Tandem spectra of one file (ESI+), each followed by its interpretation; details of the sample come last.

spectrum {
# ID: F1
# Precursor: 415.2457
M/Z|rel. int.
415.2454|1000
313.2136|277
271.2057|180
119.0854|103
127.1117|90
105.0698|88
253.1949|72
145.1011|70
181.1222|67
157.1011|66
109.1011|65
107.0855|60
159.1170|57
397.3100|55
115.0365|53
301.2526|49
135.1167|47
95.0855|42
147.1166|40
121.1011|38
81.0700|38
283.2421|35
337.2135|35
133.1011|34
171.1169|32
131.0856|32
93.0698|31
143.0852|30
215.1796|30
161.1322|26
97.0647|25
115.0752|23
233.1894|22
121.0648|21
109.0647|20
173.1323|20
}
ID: C23H36NaO5+; most likely C23H36O5 as [M+Na]+. No structure assigned. Confidence 0.85. Retention time: 6.9 min.
Peak formulas, by exact mass: 81.0700 C6H9+ | 93.0698 C7H9+ | 95.0855 C7H11+ | 97.0647 C6H9O+ | 105.0698 C8H9+ | 107.0855 C8H11+ | 109.0647 C7H9O+ | 109.1011 C8H13+ | 115.0365 C3H8NaO3+ | 115.0752 C6H11O2+ | 119.0854 C9H11+ | 121.0648 C8H9O+ | 127.1117 C8H15O+ | 131.0856 C10H11+ | 143.0852 C11H11+ | 145.1011 C11H13+ | 147.1166 C11H15+ | 157.1011 C12H13+ | 159.1170 C12H15+ | 161.1322 C12H17+ | 171.1169 C13H15+ | 173.1323 C13H17+ | 181.1222 C11H17O2+ | 215.1796 C16H23+ | 233.1894 C16H25O+ | 253.1949 C19H25+ | 271.2057 C19H27O+ | 283.2421 C21H31+ | 301.2526 C21H33O+ | 313.2136 C19H30NaO2+ | 337.2135 C21H30NaO2+ | 415.2454 precursor

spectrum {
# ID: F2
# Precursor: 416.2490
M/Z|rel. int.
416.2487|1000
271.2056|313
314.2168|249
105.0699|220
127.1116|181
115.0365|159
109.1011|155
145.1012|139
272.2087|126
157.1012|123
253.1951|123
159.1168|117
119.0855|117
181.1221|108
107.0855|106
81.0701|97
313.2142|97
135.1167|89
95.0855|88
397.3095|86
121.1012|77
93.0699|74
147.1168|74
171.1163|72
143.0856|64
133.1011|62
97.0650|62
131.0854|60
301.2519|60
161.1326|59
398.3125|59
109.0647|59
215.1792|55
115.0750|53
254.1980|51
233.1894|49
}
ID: C23H36NaO5+; most likely C23H36O5 as [M+Na]+. No structure assigned. The selected precursor is its M+1 isotope peak. Confidence 0.75. Retention time: 7.0 min.

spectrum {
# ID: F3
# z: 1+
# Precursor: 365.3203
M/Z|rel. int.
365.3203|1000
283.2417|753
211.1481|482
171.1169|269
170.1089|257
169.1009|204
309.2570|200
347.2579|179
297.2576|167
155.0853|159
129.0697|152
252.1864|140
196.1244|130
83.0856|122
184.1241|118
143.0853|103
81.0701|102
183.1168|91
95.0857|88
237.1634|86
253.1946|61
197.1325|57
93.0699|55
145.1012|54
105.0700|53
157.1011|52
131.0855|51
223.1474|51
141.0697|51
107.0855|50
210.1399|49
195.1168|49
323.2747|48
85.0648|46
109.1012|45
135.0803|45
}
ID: Ion formula probably C27H41+. Confidence 0.75. Retention time: 7.1 min.
Peak formulas, by exact mass: 81.0701 C6H9+ | 83.0856 C6H11+ | 93.0699 C7H9+ | 95.0857 C7H11+ | 105.0700 C8H9+ | 107.0855 C8H11+ | 109.1012 C8H13+ | 129.0697 C10H9+ | 131.0855 C10H11+ | 141.0697 C11H9+ | 143.0853 C11H11+ | 145.1012 C11H13+ | 155.0853 C12H11+ | 157.1011 C12H13+ | 169.1009 C13H13+ | 170.1089 C13H14+• | 171.1169 C13H15+ | 183.1168 C14H15+ | 184.1241 C14H16+• | 195.1168 C15H15+ | 196.1244 C15H16+• | 197.1325 C15H17+ | 211.1481 C16H19+ | 223.1474 C17H19+ | 237.1634 C18H21+ | 252.1864 C19H24+• | 253.1946 C19H25+ | 283.2417 C21H31+ | 297.2576 C22H33+ | 309.2570 C23H33+ | 365.3203 precursor
Structure candidates, most likely first: 0.09 Cc1cc2c(c3c1C(C(C)CCCC(C)C)CC3)CCC1CC(O)CCC21C as [M+H-H2O]+ | 0.05 Cc1c2c(cc3c1CCC1(C)C3CCC1C(C)CCCC(C)C)C=CCC2 as [M+H]+ | 0.86 something else

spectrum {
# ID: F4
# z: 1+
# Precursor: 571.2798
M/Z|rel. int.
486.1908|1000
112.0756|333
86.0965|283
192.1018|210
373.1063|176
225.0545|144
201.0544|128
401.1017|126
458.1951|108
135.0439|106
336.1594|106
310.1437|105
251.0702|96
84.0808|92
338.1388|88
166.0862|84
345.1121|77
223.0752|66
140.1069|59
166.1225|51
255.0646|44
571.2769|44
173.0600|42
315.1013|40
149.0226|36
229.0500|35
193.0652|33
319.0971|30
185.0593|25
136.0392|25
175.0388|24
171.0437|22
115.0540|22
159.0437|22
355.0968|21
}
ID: Tentatively O=C(C=CC1C(C(=O)N2CCCCC2)C(C=Cc2ccc3c(c2)OCO3)C1c1ccc2c(c1)OCO2)N1CCCCC1 or a related isomer (C34H38N2O6, [M+H]+). Likely class: Benzodioxoles. Confidence 0.52. Retention time: 7.2 min.
Peak formulas, by exact mass: 84.0808 C5H10N+ | 86.0965 C5H12N+ | 112.0756 C6H10NO+ | 135.0439 C8H7O2+ | 140.1069 C8H14NO+ | 166.0862 C9H12NO2+ | 166.1225 C10H16NO+ | 173.0600 C11H9O2+ | 192.1018 C11H14NO2+ | 201.0544 C12H9O3+ | 223.0752 C15H11O2+ | 225.0545 C14H9O3+ | 251.0702 C16H11O3+ | 255.0646 C15H11O4+ | 310.1437 C19H20NO3+ | 315.1013 C21H15O3+ | 336.1594 C21H22NO3+ | 338.1388 C20H20NO4+ | 345.1121 C22H17O4+ | 373.1063 C23H17O5+ | 401.1017 C24H17O6+ | 458.1951 C28H28NO5+ | 486.1908 C29H28NO6+ | 571.2769 precursor
Structure candidates for C34H38N2O6 [M+H]+, most likely first: 0.14 O=C(C1C=CC(c2ccc3c(c2)OCO3)C(C=Cc2ccc3c(c2)OCO3)C1C(=O)N1CCCCC1)N1CCCCC1 | 0.05 O=C(C1C=CC(c2ccc3c(c2)OCO3)C(C(=O)N2CCCCC2)C1C=Cc1ccc2c(c1)OCO2)N1CCCCC1 | 0.03 O=C(C=CC1C(C(=O)N2CCCCC2)C(C=Cc2ccc3c(c2)OCO3)C1c1ccc2c(c1)OCO2)N1CCCCC1 | 0.03 O=C(C=CC1C(C(=O)N2CCCCC2)C=CC(c2ccc3c(c2)OCO3)C1c1ccc2c(c1)OCO2)N1CCCCC1 | 0.75 something else

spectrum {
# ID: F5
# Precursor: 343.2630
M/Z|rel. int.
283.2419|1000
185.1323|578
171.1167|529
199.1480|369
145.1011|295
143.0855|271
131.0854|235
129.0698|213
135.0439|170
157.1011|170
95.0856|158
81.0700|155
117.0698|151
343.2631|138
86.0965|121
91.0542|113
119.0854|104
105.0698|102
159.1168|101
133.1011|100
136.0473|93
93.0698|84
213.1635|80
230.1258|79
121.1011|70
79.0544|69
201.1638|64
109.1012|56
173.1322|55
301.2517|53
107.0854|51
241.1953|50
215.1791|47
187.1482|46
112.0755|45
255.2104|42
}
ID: Mass differences fit C2H4O2 to 283.2419. By mass alone: 173.1322 C13H17+, 171.1167 C13H15+, 159.1168 C12H15+, 157.1011 C12H13+, 145.1011 C11H13+, 143.0855 C11H11+, 131.0854 C10H11+, 129.0698 C10H9+, 119.0854 C9H11+, 117.0698 C9H9+, 109.1012 C8H13+, 107.0854 C8H11+, 105.0698 C8H9+, 95.0856 C7H11+, 93.0698 C7H9+, 91.0542 C7H7+, 86.0965 C5H12N+, 81.0700 C6H9+, 79.0544 C6H7+. No formula scored well. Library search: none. Retention time: 7.2 min.

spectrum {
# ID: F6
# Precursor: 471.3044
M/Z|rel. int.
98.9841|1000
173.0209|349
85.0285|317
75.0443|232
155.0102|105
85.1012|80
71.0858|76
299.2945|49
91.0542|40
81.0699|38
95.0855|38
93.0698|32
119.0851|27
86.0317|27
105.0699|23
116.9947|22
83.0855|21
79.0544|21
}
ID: Ion formula probably C22H44N2NaO7+. This ion alone may not settle the call. Confidence 0.66. Retention time: 7.2 min.
Peak formulas, by exact mass: 71.0858 C5H11+ | 75.0443 C3H7O2+ | 85.0285 C4H5O2+ | 85.1012 C6H13+ | 299.2945 C19H39O2+

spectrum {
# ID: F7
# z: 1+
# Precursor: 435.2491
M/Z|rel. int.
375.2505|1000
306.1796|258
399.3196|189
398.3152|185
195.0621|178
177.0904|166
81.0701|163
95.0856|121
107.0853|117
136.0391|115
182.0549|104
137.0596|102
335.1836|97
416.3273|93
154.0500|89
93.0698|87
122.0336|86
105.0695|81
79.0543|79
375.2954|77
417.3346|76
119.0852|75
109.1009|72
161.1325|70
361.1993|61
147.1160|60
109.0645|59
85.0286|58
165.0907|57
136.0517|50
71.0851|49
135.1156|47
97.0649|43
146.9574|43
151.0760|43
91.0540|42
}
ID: Ion formula probably C23H35N2O6+. Retention time: 7.2 min.

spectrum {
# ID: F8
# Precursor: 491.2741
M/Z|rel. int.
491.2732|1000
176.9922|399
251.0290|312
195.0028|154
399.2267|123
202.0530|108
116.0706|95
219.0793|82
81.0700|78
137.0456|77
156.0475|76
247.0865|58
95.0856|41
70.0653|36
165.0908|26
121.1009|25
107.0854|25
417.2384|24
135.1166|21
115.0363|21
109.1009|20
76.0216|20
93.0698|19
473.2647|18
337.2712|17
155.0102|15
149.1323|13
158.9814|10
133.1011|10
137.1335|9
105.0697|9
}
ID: Probably LPG O-16:1, C22H45O8P, as [M+Na]+. Confidence 0.79. Retention time: 7.2 min.
Peak formulas, by exact mass: 81.0700 C6H9+ | 93.0698 C7H9+ | 95.0856 C7H11+ | 107.0854 C8H11+ | 109.1009 C8H13+ | 115.0363 C3H8NaO3+ | 165.0908 C10H13O2+ | 176.9922 C3H7NaO5P+ | 195.0028 C3H9NaO6P+ | 251.0290 C6H13NaO7P+ | 337.2712 C19H38NaO3+ | 399.2267 C19H37NaO5P+ | 473.2647 C22H43NaO7P+ | 491.2732 precursor

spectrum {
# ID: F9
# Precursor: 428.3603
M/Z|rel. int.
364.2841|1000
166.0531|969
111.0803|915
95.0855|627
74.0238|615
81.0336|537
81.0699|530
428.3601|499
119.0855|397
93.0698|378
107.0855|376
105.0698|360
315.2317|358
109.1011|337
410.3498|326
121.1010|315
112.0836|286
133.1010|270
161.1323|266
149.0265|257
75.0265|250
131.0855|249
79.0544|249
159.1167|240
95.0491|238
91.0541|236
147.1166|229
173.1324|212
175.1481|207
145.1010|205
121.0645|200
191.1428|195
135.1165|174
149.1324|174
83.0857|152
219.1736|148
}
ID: Mass differences fit H2O to 410.3498. By mass alone: 173.1324 C13H17+, 161.1323 C12H17+, 159.1167 C12H15+, 149.1324 C11H17+, 147.1166 C11H15+, 145.1010 C11H13+, 131.0855 C10H11+, 121.0645 C8H9O+, 119.0855 C9H11+, 111.0803 C7H11O+, 109.1011 C8H13+, 107.0855 C8H11+, 105.0698 C8H9+, 95.0855 C7H11+, 95.0491 C6H7O+, 93.0698 C7H9+, 91.0541 C7H7+, 83.0857 C6H11+, 81.0699 C6H9+, 81.0336 C5H5O+, 79.0544 C6H7+, 74.0238 C2H4NO2+. No formula scored well. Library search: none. Retention time: 7.2 min.

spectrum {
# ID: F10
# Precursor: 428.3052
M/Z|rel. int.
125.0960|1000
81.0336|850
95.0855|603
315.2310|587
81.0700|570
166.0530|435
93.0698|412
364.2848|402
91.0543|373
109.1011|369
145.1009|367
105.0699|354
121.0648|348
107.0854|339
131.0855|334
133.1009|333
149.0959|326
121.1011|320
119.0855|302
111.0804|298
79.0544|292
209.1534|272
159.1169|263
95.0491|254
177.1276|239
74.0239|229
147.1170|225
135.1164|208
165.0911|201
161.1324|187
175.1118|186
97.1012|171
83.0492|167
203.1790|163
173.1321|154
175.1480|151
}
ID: By mass alone: 173.1321 C13H17+, 165.0911 C10H13O2+, 161.1324 C12H17+, 159.1169 C12H15+, 149.0959 C10H13O+, 147.1170 C11H15+, 145.1009 C11H13+, 131.0855 C10H11+, 125.0960 C8H13O+, 121.0648 C8H9O+, 119.0855 C9H11+, 111.0804 C7H11O+, 109.1011 C8H13+, 107.0854 C8H11+, 105.0699 C8H9+, 97.1012 C7H13+, 95.0855 C7H11+, 95.0491 C6H7O+, 93.0698 C7H9+, 91.0543 C7H7+, 83.0492 C5H7O+, 81.0700 C6H9+, 81.0336 C5H5O+, 79.0544 C6H7+, 74.0239 C2H4NO2+. No formula scored well. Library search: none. Retention time: 7.3 min.

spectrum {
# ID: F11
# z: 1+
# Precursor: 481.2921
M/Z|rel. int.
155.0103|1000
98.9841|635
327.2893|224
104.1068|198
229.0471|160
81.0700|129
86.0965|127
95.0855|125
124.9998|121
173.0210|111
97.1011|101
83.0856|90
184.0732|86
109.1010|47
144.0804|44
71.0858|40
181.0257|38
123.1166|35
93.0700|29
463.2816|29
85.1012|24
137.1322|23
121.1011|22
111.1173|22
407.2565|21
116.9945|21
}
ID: By mass alone: 104.1068 C5H14NO+, 97.1011 C7H13+, 95.0855 C7H11+, 86.0965 C5H12N+, 83.0856 C6H11+, 81.0700 C6H9+. No formula scored well. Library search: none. Retention time: 7.3 min.

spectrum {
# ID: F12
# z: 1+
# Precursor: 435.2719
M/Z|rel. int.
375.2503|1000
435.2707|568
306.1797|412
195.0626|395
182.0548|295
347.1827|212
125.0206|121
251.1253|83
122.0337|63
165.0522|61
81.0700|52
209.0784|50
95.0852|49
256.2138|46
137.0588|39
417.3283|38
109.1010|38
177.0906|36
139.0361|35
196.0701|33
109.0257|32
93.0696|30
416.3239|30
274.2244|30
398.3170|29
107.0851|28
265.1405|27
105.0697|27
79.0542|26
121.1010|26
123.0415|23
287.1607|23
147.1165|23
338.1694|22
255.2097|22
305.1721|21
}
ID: C23H40NaO6+; most likely C23H40O6 as [M+Na]+. No structure assigned. Confidence 0.82. Retention time: 7.3 min.
Peak formulas, by exact mass: 81.0700 C6H9+ | 95.0852 C7H11+ | 125.0206 C4H6NaO3+ | 165.0522 C7H10NaO3+ | 195.0626 C8H12NaO4+ | 209.0784 C9H14NaO4+ | 251.1253 C12H20NaO4+ | 347.1827 C18H28NaO5+ | 375.2503 C21H36NaO4+ | 435.2707 precursor

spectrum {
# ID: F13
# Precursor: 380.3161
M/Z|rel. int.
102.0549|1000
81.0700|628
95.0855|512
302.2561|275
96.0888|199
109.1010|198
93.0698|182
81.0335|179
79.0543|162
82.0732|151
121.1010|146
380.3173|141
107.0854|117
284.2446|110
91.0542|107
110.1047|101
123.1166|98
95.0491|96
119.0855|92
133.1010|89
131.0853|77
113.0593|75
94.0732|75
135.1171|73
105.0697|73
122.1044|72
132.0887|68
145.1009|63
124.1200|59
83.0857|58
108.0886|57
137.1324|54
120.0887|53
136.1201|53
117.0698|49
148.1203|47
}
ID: C23H42NO3+; most likely C23H41NO3 as [M+H]+. No structure assigned. Confidence 0.83. Retention time: 7.3 min.
Peak formulas, by exact mass: 79.0543 C6H7+ | 81.0335 C5H5O+ | 81.0700 C6H9+ | 83.0857 C6H11+ | 91.0542 C7H7+ | 93.0698 C7H9+ | 95.0491 C6H7O+ | 95.0855 C7H11+ | 102.0549 C4H8NO2+ | 105.0697 C8H9+ | 107.0854 C8H11+ | 109.1010 C8H13+ | 113.0593 C6H9O2+ | 117.0698 C9H9+ | 119.0855 C9H11+ | 131.0853 C10H11+ | 137.1324 C10H17+ | 145.1009 C11H13+ | 380.3173 precursor

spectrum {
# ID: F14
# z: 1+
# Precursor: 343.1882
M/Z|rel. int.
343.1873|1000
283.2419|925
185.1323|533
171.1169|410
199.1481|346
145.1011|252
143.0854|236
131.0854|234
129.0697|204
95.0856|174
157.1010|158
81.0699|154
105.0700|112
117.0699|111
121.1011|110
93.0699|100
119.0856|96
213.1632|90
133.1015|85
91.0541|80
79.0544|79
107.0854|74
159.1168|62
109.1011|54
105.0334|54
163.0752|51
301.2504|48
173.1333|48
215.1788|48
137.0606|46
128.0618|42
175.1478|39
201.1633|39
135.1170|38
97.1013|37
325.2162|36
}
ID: The ion is C19H28NaO4+. This ion alone may not settle the call. Confidence 0.98. Retention time: 7.4 min.
Peak formulas, by exact mass: 79.0544 C6H7+ | 81.0699 C6H9+ | 91.0541 C7H7+ | 93.0699 C7H9+ | 95.0856 C7H11+ | 105.0334 C7H5O+ | 105.0700 C8H9+ | 107.0854 C8H11+ | 109.1011 C8H13+ | 117.0699 C9H9+ | 119.0856 C9H11+ | 129.0697 C10H9+ | 131.0854 C10H11+ | 137.0606 C8H9O2+ | 143.0854 C11H11+ | 145.1011 C11H13+ | 157.1010 C12H13+ | 159.1168 C12H15+ | 163.0752 C10H11O2+ | 171.1169 C13H15+ | 173.1333 C13H17+ | 175.1478 C13H19+ | 185.1323 C14H17+ | 199.1481 C15H19+ | 201.1633 C15H21+ | 213.1632 C16H21+ | 215.1788 C16H23+ | 343.1873 precursor

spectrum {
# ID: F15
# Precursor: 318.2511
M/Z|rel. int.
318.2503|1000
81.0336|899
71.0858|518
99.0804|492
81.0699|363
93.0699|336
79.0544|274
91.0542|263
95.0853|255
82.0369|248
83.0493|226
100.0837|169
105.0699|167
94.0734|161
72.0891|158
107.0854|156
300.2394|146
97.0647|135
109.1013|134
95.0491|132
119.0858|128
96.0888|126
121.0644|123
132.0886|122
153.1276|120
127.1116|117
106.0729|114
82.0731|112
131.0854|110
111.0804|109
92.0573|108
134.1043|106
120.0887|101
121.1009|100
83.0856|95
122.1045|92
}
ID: The ion is C21H33O2+. The selected precursor is its M+1 isotope peak. Confidence 0.97. Retention time: 7.4 min.

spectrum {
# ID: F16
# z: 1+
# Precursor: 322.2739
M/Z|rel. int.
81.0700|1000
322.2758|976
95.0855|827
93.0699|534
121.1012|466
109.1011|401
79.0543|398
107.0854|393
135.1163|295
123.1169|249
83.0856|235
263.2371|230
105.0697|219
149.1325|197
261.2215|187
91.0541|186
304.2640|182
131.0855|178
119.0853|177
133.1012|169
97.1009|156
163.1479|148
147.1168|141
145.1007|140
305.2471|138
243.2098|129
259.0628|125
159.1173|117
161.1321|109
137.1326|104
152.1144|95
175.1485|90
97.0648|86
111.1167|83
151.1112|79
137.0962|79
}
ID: Tentatively the lipid NAE 18:3 (C20H35NO2, [M+H]+). Confidence 0.58. Retention time: 7.4 min.
Peak formulas, by exact mass: 79.0543 C6H7+ | 81.0700 C6H9+ | 83.0856 C6H11+ | 91.0541 C7H7+ | 93.0699 C7H9+ | 95.0855 C7H11+ | 97.0648 C6H9O+ | 97.1009 C7H13+ | 105.0697 C8H9+ | 107.0854 C8H11+ | 109.1011 C8H13+ | 111.1167 C8H15+ | 119.0853 C9H11+ | 131.0855 C10H11+ | 137.0962 C9H13O+ | 137.1326 C10H17+ | 145.1007 C11H13+ | 147.1168 C11H15+ | 149.1325 C11H17+ | 151.1112 C10H15O+ | 159.1173 C12H15+ | 161.1321 C12H17+ | 163.1479 C12H19+ | 175.1485 C13H19+ | 243.2098 C18H27+ | 261.2215 C18H29O+ | 263.2371 C18H31O+ | 304.2640 C20H34NO+ | 305.2471 C20H33O2+ | 322.2758 precursor

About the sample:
The study covers: Homo sapiens, Solanum lycopersicum
Mass spectrometer: Q Exactive
Sample metadata: extract: 70/30 methanol/water, SPE; group: mixture percent fecal 1_fecal 2_tomato_serum: 100_0_0_0; method: C18 chromatography, positive mode, Q Exactive; material: human fecal extract
Dataset: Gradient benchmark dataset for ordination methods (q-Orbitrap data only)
Keywords: non-targeted LC-MS/MS, metabolomics, Benchmarking dataset, Gradient benchmarking dataset
